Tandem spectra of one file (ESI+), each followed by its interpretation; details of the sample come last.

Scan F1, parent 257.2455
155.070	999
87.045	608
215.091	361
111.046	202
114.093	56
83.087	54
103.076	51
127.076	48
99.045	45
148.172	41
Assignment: Reads as inorganic or metal-containing ion. This scan alone may not settle the call. Confidence 0.69. Observed at 9 s.

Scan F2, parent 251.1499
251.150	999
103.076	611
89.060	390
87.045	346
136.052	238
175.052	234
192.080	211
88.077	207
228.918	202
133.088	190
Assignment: Small ions: 89.060 C4H9O2+, 88.077 C4H10NO+, 87.045 C4H7O2+. Observed at 27 s.

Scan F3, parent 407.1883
407.188	999
389.180	99 C18H29O9+ (loss of H2O)
155.070	67
130.161	45
319.121	44 C17H19O6+ (loss of CH12O4)
217.110	21 C10H17O5+ (loss of C8H14O5)
173.083	21
390.191	16
320.125	11
289.805	11
Assignment: C18H31O10+; most likely C18H30O10 as [M+H]+. No structure assigned. Likely class: Carboxylic acids and derivatives. This scan alone may not settle the call. Confidence 0.90. Observed at 131 s.

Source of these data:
Organism: Homo sapiens
Acquired on: Q Exactive
Preparation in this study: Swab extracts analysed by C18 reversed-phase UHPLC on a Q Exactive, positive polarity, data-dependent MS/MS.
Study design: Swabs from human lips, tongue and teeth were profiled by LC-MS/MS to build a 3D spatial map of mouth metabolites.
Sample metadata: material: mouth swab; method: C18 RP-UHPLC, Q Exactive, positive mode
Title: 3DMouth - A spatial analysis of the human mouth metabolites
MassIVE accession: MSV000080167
